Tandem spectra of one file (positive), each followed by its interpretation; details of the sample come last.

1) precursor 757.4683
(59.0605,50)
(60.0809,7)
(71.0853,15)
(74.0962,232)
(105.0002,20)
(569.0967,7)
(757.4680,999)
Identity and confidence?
Composition C38H70NaO13+; not identified further. This ion alone may not settle the call. RT = 19.4 min

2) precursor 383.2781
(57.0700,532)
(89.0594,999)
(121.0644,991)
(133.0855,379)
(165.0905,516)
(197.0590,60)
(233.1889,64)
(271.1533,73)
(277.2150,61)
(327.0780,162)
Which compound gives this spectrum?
[M+H]+ of C22H38O5, probably Triton X-45(n=4), CC(C)(C)CC(C)(C)c1ccc(OCCOCCOCCOCCO)cc1. Likely class: Benzene and substituted derivatives. Estimated probability 0.75. RT = 19.4 min.
Chance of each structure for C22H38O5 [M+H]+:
  Triton X-45(n=4), CC(C)(C)CC(C)(C)c1ccc(OCCOCCOCCOCCO)cc1, p=0.75
  none of these, p=0.25
Peak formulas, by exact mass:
  57.0700: C4H9+ from *C(C)(C)C
  121.0644: C8H9O+
  165.0905: C10H13O2+
  233.1889: C16H25O+ from *CCOc1ccc(C(C)(C)CC(C)(C)C)cc1
  271.1533: C14H23O5+ from *c1ccc(OCCOCCOCCOCCO)cc1
  277.2150: C18H29O2+ from *CCOCCOc1ccc(C(C)(C)CC(C)(C)C)cc1

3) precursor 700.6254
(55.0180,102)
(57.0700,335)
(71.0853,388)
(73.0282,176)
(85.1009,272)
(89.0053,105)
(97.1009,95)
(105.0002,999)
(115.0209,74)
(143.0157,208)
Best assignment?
Tentative composition C42H86NO4S+. Estimated probability 0.52. RT = 19.4 min.
Chance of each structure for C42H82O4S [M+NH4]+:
  octadecyl 3-(3-octadecoxy-3-oxopropyl)sulfanylpropanoate, CCCCCCCCCCCCCCCCCCOC(=O)CCSCCC(=O)OCCCCCCCCCCCCCCCCCC, p=0.22
  CC(C)CCCCCCCCCCCCCCCOC(=O)CCSCCC(=O)OCCCCCCCCCCCCCCCC(C)C, p=0.07
  CCCCCCCCC(CCCCCCCC)COC(=O)CCSCCC(=O)OCC(CCCCCCCC)CCCCCCCC, p=0.05
  CCCCCCCCCCC(CCCCCCCC)COC(=O)CCSCCC(=O)OCC(CCCCCC)CCCCCCCC, p=0.03
  none of these, p=0.63
Peak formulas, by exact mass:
  55.0180: C3H3O+
  57.0700: C4H9+
  71.0853: C5H11+
  73.0282: C3H5O2+
  85.1009: C6H13+
  89.0053: C3H5OS+
  97.1009: C7H13+
  105.0002: C3H5O2S+
  115.0209: C5H7OS+
  143.0157: C6H7O2S+

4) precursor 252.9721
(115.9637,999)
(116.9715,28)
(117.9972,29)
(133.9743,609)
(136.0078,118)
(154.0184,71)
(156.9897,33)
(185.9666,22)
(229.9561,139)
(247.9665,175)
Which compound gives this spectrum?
Likely inorganic or metal-containing ion. Estimated probability 0.80. RT = 19.5 min

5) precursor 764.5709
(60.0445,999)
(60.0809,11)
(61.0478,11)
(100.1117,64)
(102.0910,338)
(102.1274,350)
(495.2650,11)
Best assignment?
Small ions: 102.1274 C6H16N+, 102.0910 C5H12NO+, 100.1117 C6H14N+, 60.0445 C2H6NO+. No formula scored well. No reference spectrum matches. RT = 19.5 min

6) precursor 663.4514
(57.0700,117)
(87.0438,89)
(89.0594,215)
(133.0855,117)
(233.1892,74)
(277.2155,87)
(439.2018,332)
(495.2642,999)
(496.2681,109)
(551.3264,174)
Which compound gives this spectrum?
Tentatively Tris(2,4-di-tert-butylphenyl)phosphate, CC(C)(C)c1ccc(OP(=O)(Oc2ccc(C(C)(C)C)cc2C(C)(C)C)Oc2ccc(C(C)(C)C)cc2C(C)(C)C)c(C(C)(C)C)c1 or a related isomer (C42H63O4P, [M+H]+). Likely class: Organic phosphoric acids and derivatives. Estimated probability 0.63. RT = 19.6 min.
Chance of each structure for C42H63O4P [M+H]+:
  Tris(2,4-di-tert-butylphenyl)phosphate, CC(C)(C)c1ccc(OP(=O)(Oc2ccc(C(C)(C)C)cc2C(C)(C)C)Oc2ccc(C(C)(C)C)cc2C(C)(C)C)c(C(C)(C)C)c1, p=0.45
  none of these, p=0.55
Peak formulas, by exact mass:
  57.0700: C4H9+
  233.1892: C16H25O+
  439.2018: C26H32O4P+
  495.2642: C30H40O4P+
  551.3264: C34H48O4P+

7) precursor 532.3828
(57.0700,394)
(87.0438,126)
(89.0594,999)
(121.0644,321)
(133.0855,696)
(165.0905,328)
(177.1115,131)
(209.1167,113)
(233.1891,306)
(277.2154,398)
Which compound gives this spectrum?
[M+NH4]+ of C28H50O8, probably CC(C)(C)CC(C)(C)c1ccc(OCCOCCOCCOCCOCCOCCOCCO)cc1. Likely class: Benzene and substituted derivatives. Estimated probability 0.78. RT = 19.6 min.
Chance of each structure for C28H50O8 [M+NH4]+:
  CC(C)(C)CC(C)(C)c1ccc(OCCOCCOCCOCCOCCOCCOCCO)cc1, p=0.78
  none of these, p=0.22
Peak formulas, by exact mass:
  57.0700: C4H9+ from *C(C)(C)C
  87.0438: C4H7O2+
  121.0644: C8H9O+
  165.0905: C10H13O2+
  209.1167: C12H17O3+
  233.1891: C16H25O+ from *CCOc1ccc(C(C)(C)CC(C)(C)C)cc1
  277.2154: C18H29O2+ from *CCOCCOc1ccc(C(C)(C)CC(C)(C)C)cc1

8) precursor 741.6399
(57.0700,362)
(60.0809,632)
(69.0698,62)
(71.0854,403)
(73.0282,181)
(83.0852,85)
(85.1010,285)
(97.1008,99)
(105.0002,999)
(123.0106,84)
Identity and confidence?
Small ions: 97.1008 C7H13+, 85.1010 C6H13+, 83.0852 C6H11+, 73.0282 C3H5O2+, 71.0854 C5H11+, 69.0698 C5H9+, 60.0809 C3H10N+, 57.0700 C4H9+. No formula scored well. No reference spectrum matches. RT = 19.6 min

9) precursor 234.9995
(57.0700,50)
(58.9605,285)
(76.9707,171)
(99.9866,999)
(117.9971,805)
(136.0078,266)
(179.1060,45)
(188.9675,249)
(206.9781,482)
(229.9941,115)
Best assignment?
Likely inorganic or metal-containing ion. Estimated probability 0.80. RT = 19.6 min

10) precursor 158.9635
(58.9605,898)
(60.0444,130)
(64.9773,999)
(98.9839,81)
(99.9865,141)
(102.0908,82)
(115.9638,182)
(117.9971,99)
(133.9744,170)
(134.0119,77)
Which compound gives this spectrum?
No formula scored well. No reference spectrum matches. RT = 19.6 min

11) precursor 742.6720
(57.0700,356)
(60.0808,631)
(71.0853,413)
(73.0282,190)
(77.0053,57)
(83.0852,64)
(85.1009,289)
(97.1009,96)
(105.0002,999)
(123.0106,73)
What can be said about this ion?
Small ions: 97.1009 C7H13+, 85.1009 C6H13+, 83.0852 C6H11+, 73.0282 C3H5O2+, 71.0853 C5H11+, 60.0808 C3H10N+, 57.0700 C4H9+. Tentative formulas, best first: C45H92NO4S+ (score 0.19, explains 93%). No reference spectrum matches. RT = 19.7 min

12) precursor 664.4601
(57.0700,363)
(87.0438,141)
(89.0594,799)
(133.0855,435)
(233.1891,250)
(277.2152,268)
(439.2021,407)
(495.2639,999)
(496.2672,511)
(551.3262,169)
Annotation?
Tentative composition C34H66NO11+. Estimated probability 0.79. RT = 19.7 min.
Peak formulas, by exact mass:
  57.0700: C4H9+
  87.0438: C4H7O2+
  89.0594: C4H9O2+
  133.0855: C6H13O3+
  233.1891: C16H25O+
  277.2152: C18H29O2+

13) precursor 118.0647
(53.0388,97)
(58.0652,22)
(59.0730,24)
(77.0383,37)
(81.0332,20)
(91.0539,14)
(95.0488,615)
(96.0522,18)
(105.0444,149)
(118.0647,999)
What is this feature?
Tentative composition C8H8N+. RT = 19.7 min

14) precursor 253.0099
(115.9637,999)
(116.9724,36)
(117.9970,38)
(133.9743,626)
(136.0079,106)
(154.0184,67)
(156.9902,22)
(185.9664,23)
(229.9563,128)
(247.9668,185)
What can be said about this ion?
Likely inorganic or metal-containing ion. Estimated probability 0.80. RT = 19.7 min

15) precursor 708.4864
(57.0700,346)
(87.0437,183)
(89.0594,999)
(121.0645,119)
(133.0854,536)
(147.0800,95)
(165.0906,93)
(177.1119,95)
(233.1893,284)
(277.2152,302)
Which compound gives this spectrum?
[M+NH4]+ of C36H66O12, probably Octoxynol-11, CC(C)(C)CC(C)(C)c1ccc(OCCOCCOCCOCCOCCOCCOCCOCCOCCOCCOCCO)cc1. Estimated probability 0.76. RT = 19.7 min.
Chance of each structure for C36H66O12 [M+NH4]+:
  Octoxynol-11, CC(C)(C)CC(C)(C)c1ccc(OCCOCCOCCOCCOCCOCCOCCOCCOCCOCCOCCO)cc1, p=0.76
  CCCCCCCCc1ccc(OCCOCCOCCOCCOCCOCCOCCOCCOCCOCCOCCO)cc1, p=0.03
  none of these, p=0.21
Peak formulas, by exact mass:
  57.0700: C4H9+ from *C(C)(C)C
  87.0437: C4H7O2+
  89.0594: C4H9O2+ from *CCOCCO
  121.0645: C8H9O+
  133.0854: C6H13O3+ from *CCOCCOCCO
  147.0800: C10H11O+
  165.0906: C10H13O2+
  177.1119: C8H17O4+ from *CCOCCOCCOCCO
  233.1893: C16H25O+ from *CCOc1ccc(C(C)(C)CC(C)(C)C)cc1
  277.2152: C18H29O2+ from *CCOCCOc1ccc(C(C)(C)CC(C)(C)C)cc1

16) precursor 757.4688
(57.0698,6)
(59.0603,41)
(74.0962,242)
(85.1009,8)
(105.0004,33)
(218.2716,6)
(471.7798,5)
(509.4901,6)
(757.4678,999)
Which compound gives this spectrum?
Composition C38H70NaO13+; not identified further. This ion alone may not settle the call. RT = 19.7 min

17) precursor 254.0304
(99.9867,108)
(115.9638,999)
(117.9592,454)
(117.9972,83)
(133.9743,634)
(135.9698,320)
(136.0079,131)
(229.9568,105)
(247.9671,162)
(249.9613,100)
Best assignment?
Likely inorganic or metal-containing ion. Estimated probability 0.80. RT = 19.7 min

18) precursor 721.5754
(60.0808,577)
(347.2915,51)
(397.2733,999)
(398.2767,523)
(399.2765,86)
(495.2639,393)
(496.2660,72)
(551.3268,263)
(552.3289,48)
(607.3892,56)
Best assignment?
Tentative composition C42H82NaO5S+. This ion alone may not settle the call. Much of the strong signal is not assigned to this ion. RT = 19.7 min

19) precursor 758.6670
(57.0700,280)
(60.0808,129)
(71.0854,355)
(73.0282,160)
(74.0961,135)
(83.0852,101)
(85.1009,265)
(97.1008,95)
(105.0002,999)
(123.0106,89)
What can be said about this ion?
Small ions: 97.1008 C7H13+, 85.1009 C6H13+, 83.0852 C6H11+, 74.0961 C4H12N+, 73.0282 C3H5O2+, 71.0854 C5H11+, 60.0808 C3H10N+, 57.0700 C4H9+. Tentative formulas, best first: C45H92NO5S+ (score 0.49, explains 94%). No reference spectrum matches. RT = 19.8 min

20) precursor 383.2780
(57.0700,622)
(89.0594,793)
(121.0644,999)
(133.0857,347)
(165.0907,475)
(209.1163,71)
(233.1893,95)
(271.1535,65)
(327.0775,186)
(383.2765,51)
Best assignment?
[M+H]+ of C22H38O5, probably Triton X-45(n=4), CC(C)(C)CC(C)(C)c1ccc(OCCOCCOCCOCCO)cc1. Likely class: Benzene and substituted derivatives. Estimated probability 0.75. RT = 19.8 min.
Chance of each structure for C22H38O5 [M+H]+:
  Triton X-45(n=4), CC(C)(C)CC(C)(C)c1ccc(OCCOCCOCCOCCO)cc1, p=0.75
  none of these, p=0.25
Peak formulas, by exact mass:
  57.0700: C4H9+ from *C(C)(C)C
  121.0644: C8H9O+
  165.0907: C10H13O2+
  209.1163: C12H17O3+
  233.1893: C16H25O+ from *CCOc1ccc(C(C)(C)CC(C)(C)C)cc1
  271.1535: C14H23O5+ from *c1ccc(OCCOCCOCCOCCO)cc1
  383.2765: C22H39O5+ (precursor)

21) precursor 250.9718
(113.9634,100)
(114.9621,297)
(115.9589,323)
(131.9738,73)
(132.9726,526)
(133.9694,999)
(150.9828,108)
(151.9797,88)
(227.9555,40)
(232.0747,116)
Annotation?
Likely inorganic or metal-containing ion. Estimated probability 0.80. RT = 19.8 min

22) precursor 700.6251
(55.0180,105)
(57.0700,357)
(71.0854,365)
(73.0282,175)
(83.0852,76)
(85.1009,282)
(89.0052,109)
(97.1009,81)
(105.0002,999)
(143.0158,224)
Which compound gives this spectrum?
Tentative composition C42H86NO4S+. Estimated probability 0.52. RT = 19.8 min.
Chance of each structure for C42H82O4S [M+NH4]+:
  octadecyl 3-(3-octadecoxy-3-oxopropyl)sulfanylpropanoate, CCCCCCCCCCCCCCCCCCOC(=O)CCSCCC(=O)OCCCCCCCCCCCCCCCCCC, p=0.22
  CC(C)CCCCCCCCCCCCCCCOC(=O)CCSCCC(=O)OCCCCCCCCCCCCCCCC(C)C, p=0.07
  CCCCCCCCC(CCCCCCCC)COC(=O)CCSCCC(=O)OCC(CCCCCCCC)CCCCCCCC, p=0.05
  CCCCCCCCCCC(CCCCCCCC)COC(=O)CCSCCC(=O)OCC(CCCCCC)CCCCCCCC, p=0.03
  none of these, p=0.63
Peak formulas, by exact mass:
  55.0180: C3H3O+
  57.0700: C4H9+
  71.0854: C5H11+
  73.0282: C3H5O2+
  83.0852: C6H11+
  85.1009: C6H13+
  89.0052: C3H5OS+
  97.1009: C7H13+
  105.0002: C3H5O2S+
  143.0158: C6H7O2S+

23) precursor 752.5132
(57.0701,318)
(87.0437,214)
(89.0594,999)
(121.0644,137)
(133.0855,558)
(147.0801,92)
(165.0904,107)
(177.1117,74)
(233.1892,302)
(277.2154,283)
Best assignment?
[M+NH4]+ of C38H70O13, probably CC(C)(C)CC(C)(C)c1ccc(OCCOCCOCCOCCOCCOCCOCCOCCOCCOCCOCCOCCO)cc1. Likely class: Benzene and substituted derivatives. Estimated probability 0.75. RT = 19.8 min.
Chance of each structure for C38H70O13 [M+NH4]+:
  CC(C)(C)CC(C)(C)c1ccc(OCCOCCOCCOCCOCCOCCOCCOCCOCCOCCOCCOCCO)cc1, p=0.75
  CCCCCCCCc1ccc(OCCOCCOCCOCCOCCOCCOCCOCCOCCOCCOCCOCCO)cc1, p=0.04
  none of these, p=0.21
Peak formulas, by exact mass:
  57.0701: C4H9+ from *C(C)(C)C
  87.0437: C4H7O2+
  89.0594: C4H9O2+ from *CCOCCO
  121.0644: C8H9O+
  133.0855: C6H13O3+ from *CCOCCOCCO
  147.0801: C10H11O+
  165.0904: C10H13O2+
  177.1117: C8H17O4+ from *CCOCCOCCOCCO
  233.1892: C16H25O+ from *CCOc1ccc(C(C)(C)CC(C)(C)C)cc1
  277.2154: C18H29O2+ from *CCOCCOc1ccc(C(C)(C)CC(C)(C)C)cc1

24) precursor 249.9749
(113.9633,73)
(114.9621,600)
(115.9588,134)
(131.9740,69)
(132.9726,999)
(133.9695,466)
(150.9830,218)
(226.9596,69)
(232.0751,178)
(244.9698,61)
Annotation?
Likely inorganic or metal-containing ion. Estimated probability 0.80. RT = 19.8 min

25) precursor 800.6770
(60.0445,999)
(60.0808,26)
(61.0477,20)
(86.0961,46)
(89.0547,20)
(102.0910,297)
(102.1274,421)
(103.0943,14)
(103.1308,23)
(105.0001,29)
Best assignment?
Small ions: 102.1274 C6H16N+, 102.0910 C5H12NO+, 60.0445 C2H6NO+. No formula scored well. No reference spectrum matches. RT = 19.9 min

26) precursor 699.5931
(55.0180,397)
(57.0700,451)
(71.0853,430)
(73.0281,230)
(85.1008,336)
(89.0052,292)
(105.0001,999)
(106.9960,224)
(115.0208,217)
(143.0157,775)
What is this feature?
Tentative composition C42H83O5S+. A better scan would help confirm this. Estimated probability 0.71. RT = 19.9 min.
Chance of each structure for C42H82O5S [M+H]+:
  octadecyl 3-(3-octadecoxy-3-oxopropyl)sulfinylpropanoate, CCCCCCCCCCCCCCCCCCOC(=O)CCS(=O)CCC(=O)OCCCCCCCCCCCCCCCCCC, p=0.17
  none of these, p=0.83
Peak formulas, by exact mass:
  55.0180: C3H3O+
  57.0700: C4H9+
  71.0853: C5H11+
  73.0281: C3H5O2+
  85.1008: C6H13+
  89.0052: C3H5OS+
  105.0001: C3H5O2S+
  115.0208: C5H7OS+
  143.0157: C6H7O2S+

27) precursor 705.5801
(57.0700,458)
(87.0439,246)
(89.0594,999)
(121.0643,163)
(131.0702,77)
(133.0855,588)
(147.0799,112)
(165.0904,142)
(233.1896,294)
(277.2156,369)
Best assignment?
Small ions: 133.0855 C6H13O3+, 131.0702 C6H11O3+, 121.0643 C8H9O+, 89.0594 C4H9O2+, 87.0439 C4H7O2+, 57.0700 C4H9+. Often a marker: 133.0855 (polyethylene glycol unit), 89.0594 (polyethylene glycol unit); isomers are possible. No formula scored well. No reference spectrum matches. RT = 20.0 min

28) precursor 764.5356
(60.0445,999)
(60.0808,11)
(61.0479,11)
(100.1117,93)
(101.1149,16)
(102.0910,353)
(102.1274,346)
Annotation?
Small ions: 102.1274 C6H16N+, 102.0910 C5H12NO+, 100.1117 C6H14N+, 60.0445 C2H6NO+. No formula scored well. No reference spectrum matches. RT = 20.0 min

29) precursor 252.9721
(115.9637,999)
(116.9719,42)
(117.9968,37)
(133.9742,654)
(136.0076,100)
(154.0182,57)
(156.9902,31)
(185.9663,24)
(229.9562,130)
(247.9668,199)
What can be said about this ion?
Likely inorganic or metal-containing ion. Estimated probability 0.80. RT = 20.0 min

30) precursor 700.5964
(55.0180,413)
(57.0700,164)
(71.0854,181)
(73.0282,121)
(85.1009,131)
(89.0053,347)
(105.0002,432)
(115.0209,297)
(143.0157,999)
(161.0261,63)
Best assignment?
Small ions: 85.1009 C6H13+, 73.0282 C3H5O2+, 71.0854 C5H11+, 57.0700 C4H9+, 55.0180 C3H3O+. No formula scored well. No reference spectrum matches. RT = 20.0 min

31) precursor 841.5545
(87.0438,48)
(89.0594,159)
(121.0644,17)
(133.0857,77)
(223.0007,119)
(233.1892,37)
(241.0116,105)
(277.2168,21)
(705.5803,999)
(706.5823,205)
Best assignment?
Small ions: 133.0857 C6H13O3+, 89.0594 C4H9O2+. Often a marker: 89.0594 (polyethylene glycol unit); isomers are possible. No formula scored well. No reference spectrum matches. RT = 20.1 min

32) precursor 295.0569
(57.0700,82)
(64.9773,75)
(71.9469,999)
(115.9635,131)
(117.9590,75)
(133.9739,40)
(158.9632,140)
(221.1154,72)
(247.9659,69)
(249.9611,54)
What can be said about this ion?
Likely inorganic or metal-containing ion. Estimated probability 0.80. RT = 20.1 min

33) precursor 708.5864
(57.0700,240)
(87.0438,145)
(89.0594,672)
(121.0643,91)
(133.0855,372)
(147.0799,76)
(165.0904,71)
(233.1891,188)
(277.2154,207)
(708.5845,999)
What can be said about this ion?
Small ions: 133.0855 C6H13O3+, 121.0643 C8H9O+, 89.0594 C4H9O2+, 87.0438 C4H7O2+, 57.0700 C4H9+. Often a marker: 133.0855 (polyethylene glycol unit), 89.0594 (polyethylene glycol unit); isomers are possible. No formula scored well. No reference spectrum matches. RT = 20.1 min

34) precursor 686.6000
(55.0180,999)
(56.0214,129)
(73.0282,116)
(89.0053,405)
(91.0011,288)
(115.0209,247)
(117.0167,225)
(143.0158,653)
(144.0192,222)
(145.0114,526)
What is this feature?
Small ions: 73.0282 C3H5O2+, 55.0180 C3H3O+. No formula scored well. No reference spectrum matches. RT = 20.1 min

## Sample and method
Sample origin: Staphylococcus aureus
Mass spectrometer: Q Exactive Plus
Study design: Staphylococcus aureus lipoprotein Lpl1 from strain SA113 was digested with trypsin and the resulting lipopeptides analysed by LC-MS/MS to determine their lipid moiety structures (diacyl and triacyl).
Material: purified lipoprotein Lpl1 tryptic digest
Extract: trypsin digest in MeOH/H2O 1:1
Strain: SA113
Study: Staphylococcus aureus lipopeptides
